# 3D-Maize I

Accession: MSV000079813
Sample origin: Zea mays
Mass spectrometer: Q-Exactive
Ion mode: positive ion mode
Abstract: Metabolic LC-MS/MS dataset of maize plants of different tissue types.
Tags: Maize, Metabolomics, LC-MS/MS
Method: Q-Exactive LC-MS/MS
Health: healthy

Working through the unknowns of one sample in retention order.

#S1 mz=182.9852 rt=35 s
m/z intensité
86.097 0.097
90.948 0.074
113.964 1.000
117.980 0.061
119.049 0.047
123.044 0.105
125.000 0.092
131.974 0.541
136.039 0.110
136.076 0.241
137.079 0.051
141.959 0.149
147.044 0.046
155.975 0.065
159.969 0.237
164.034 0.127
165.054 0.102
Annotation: Likely iron adduct ion: FeC5H7N2O2+. Estimated probability 0.77.

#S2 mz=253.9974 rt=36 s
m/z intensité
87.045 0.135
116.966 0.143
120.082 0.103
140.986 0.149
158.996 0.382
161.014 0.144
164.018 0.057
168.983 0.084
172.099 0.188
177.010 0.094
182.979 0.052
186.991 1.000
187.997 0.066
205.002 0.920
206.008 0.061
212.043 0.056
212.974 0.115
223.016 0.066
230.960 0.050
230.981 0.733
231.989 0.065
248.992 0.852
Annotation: Likely metal adduct ion. A better scan would help confirm this. Estimated probability 0.84.

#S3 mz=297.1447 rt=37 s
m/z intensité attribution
132.102 1.000 C6H14NO2+
133.107 0.082
136.062 0.640
234.115 0.044
251.106 0.047
280.121 0.042
297.144 0.532 C14H21N2O5+ precursor
Annotation: Likely formula C14H20N2O5 ([M+H]+, ion C14H21N2O5+). A better scan would help confirm this. Estimated probability 0.71.
Candidates for C14H20N2O5 [M+H]+, with the chance of each: 29% NCCCC(NC(Cc1ccc(O)cc1)C(=O)O)C(=O)O | 71% none of these

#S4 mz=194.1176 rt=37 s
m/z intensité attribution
89.061 0.037
98.014 0.024
107.050 0.033 C7H7O+ loss of C4H9NO
117.012 0.023
125.000 0.085
134.007 0.029
135.044 0.519 C8H7O2+ loss of C3H9N
136.048 0.045
145.030 0.051
149.964 0.032
150.055 0.237 C8H8NO2+ loss of C3H8
153.055 0.038
158.997 0.055
166.052 0.057
170.916 0.026
172.953 0.137
177.057 0.077
178.050 0.125
186.991 0.050
188.925 0.133
190.963 0.062
194.118 1.000 C11H16NO2+ precursor
Annotation: Likely formula C11H15NO2 ([M+H]+, ion C11H16NO2+). Estimated probability 0.84.

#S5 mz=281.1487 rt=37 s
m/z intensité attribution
109.030 0.038
111.009 0.021 C5H3O3+
120.082 0.023 C8H10N+
134.060 0.078 C8H8NO+
139.005 0.068
144.999 0.017
157.014 0.072
161.061 0.017 C10H9O2+
163.041 0.055
176.072 0.017 C10H10NO2+
182.979 0.012
186.993 0.020
205.005 0.050
206.083 0.012
220.097 0.119 C12H14NO3+ loss of C2H7NO
230.984 0.013
233.752 0.012
235.144 0.222 C13H19N2O2+ loss of CH2O2
236.129 0.011 C13H18NO3+ loss of CH3NO
236.151 0.039
264.987 0.012
281.150 1.000 C14H21N2O4+ precursor
Annotation: Tentative composition C14H21N2O4+. A better scan would help confirm this. Estimated probability 0.79.

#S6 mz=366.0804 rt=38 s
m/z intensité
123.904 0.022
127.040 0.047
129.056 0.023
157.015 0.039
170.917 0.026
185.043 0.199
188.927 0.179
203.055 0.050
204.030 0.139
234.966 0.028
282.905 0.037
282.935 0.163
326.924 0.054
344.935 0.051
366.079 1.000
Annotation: Tentative composition C14H17NNaO9+. A better scan would help confirm this.

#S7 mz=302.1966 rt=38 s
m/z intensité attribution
85.066 0.027
102.092 0.110 C5H12NO+
123.118 0.042 C9H15+
145.050 0.141 C6H9O4+
162.076 0.181 C6H12NO4+
202.107 0.674 C9H16NO4+
203.114 0.064
302.196 1.000 C15H28NO5+ precursor
Annotation: Likely formula C15H27NO5 ([M+H]+, ion C15H28NO5+). A better scan would help confirm this. Estimated probability 0.78.
Candidates for C15H27NO5 [M+H]+, with the chance of each: 42% CC1(C)CC(O)CC(C)(C)N1CCOC(=O)CCC(=O)O | 58% none of these

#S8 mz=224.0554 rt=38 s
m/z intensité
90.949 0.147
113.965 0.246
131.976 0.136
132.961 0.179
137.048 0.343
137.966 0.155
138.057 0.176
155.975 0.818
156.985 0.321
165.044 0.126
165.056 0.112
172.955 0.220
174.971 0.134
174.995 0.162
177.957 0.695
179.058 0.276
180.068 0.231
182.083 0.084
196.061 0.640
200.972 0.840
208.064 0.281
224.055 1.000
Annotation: Tentative composition C10H10NO5+. A better scan would help confirm this. Much of the strong signal is not assigned to this ion.

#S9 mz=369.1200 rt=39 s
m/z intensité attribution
145.030 0.390
146.033 0.050
177.055 1.000 C10H9O3+
178.058 0.135
Annotation: [M+H]+ of C17H20O9; probably 3-O-Feruloylquinic acid, COc1cc(C=CC(=O)OC2CC(O)(C(=O)O)CC(O)C2O)ccc1O or a near isomer. A better scan would help confirm this. Estimated probability 0.71.
Candidates for C17H20O9 [M+H]+, with the chance of each: 8% 4-Feruloylquinic acid, COc1cc(C=CC(=O)OC2C(O)CC(O)(C(=O)O)CC2O)ccc1O | 6% 3-O-Feruloylquinic acid, COc1cc(C=CC(=O)OC2CC(O)(C(=O)O)CC(O)C2O)ccc1O | 3% COc1ccc(C=CC(=O)OC2C(O)CC(O)(C(=O)O)CC2O)cc1O | 83% none of these

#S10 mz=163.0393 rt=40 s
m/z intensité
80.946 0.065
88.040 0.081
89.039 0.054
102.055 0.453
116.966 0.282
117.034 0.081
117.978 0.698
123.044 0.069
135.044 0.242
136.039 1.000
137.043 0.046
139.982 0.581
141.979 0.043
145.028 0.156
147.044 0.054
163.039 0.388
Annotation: Tentative composition C9H7O3+. Much of the strong signal is not assigned to this ion.

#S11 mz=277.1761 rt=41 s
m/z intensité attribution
87.045 0.541 C4H7O2+
149.025 0.060
158.999 0.100
172.097 1.000 C8H14NO3+
173.103 0.108
186.994 0.096
205.005 0.073
212.043 0.044
230.985 0.044
Annotation: Tentative composition C12H25N2O5+. A better scan would help confirm this. Estimated probability 0.88.

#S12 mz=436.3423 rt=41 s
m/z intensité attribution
149.023 1.000 C8H5O3+
150.017 0.055
150.028 0.127
167.036 0.114
Annotation: Likely formula C26H42O4 ([M+NH4]+, ion C26H46NO4+). Class: Benzene and substituted derivatives. Estimated probability 0.84.
Candidates for C26H42O4 [M+NH4]+, with the chance of each: 10% Dinonyl phthalate, CCCCCCCCCOC(=O)c1ccccc1C(=O)OCCCCCCCCC | 3% dinonan-2-yl benzene-1,3-dicarboxylate, CCCCCCCC(C)OC(=O)c1cccc(C(=O)OC(C)CCCCCCC)c1 | 3% Di(2,6-dimethyl-4-heptyl) phthalate, CC(C)CC(CC(C)C)OC(=O)c1ccccc1C(=O)OC(CC(C)C)CC(C)C | 84% none of these

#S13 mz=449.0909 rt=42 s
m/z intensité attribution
97.030 0.084
111.045 0.076 C6H7O2+
115.040 0.103 C5H7O3+
133.051 0.079 C5H9O4+
155.070 0.772 C8H11O3+
173.082 0.102 C8H13O4+
210.890 0.072
213.041 0.338 C9H9O6+
217.109 0.096
224.183 0.066
231.051 0.344 C9H11O7+
241.034 0.090 C10H9O7+
259.047 0.407 C10H11O8+
399.314 0.081
403.491 0.066
433.206 0.818
449.090 1.000 C15H22NaO14+ precursor
Annotation: Tentative composition C15H22NaO14+. Estimated probability 0.78.

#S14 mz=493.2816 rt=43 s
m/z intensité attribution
84.082 0.032
98.098 0.090
100.077 0.049 C5H10NO+
112.113 0.035 C7H14N+
119.051 0.094
120.058 0.038
155.118 0.204 C8H15N2O+
212.178 0.023
214.194 0.027
229.206 0.092
251.070 0.162 C16H11O3+
252.078 0.022 C14H10N3O2+
253.089 0.026
265.090 0.345 C20H11N+•
266.093 0.092
358.821 0.025
450.244 0.027
464.263 0.085
465.267 0.027
493.281 1.000 C28H37N4O4+ precursor
Annotation: Tentatively O=C1C2c3cc(ccc3OC2c2ccc(O)cc2)C2CC(O)=NCCCN1CCCCNCCCN2 or a related isomer (C28H36N4O4, [M+H]+). Class: 2-arylbenzofuran flavonoids. Estimated probability 0.52.
Candidates for C28H36N4O4 [M+H]+, with the chance of each: 35% O=C1C2c3cc(ccc3OC2c2ccc(O)cc2)C2CC(O)=NCCCN1CCCCNCCCN2 | 12% O=C1CC2NCCCNCCCCN(CCCN1)C(=O)C=Cc1ccc(O)c(c1)Oc1ccc2cc1 | 11% O=C1CC2NCCCNCCCCN(CCCN1)C(=O)C1c3c(cccc32)OC1c1ccc(O)cc1 | 6% O=C1CC2NCCCCNCCCN(CCCN1)C(=O)C1c3cc2ccc3OC1c1ccc(O)cc1 | 36% none of these

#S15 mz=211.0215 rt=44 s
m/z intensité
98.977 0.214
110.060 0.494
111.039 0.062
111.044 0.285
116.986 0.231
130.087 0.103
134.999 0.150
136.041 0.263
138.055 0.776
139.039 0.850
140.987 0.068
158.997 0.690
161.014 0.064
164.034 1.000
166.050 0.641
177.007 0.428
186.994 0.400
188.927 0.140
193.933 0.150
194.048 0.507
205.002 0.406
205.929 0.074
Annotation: Ion formula C7H8NaO6+; adduct and structure open. Another ion of the same compound would help confirm this. Much of the strong signal is not assigned to this ion.
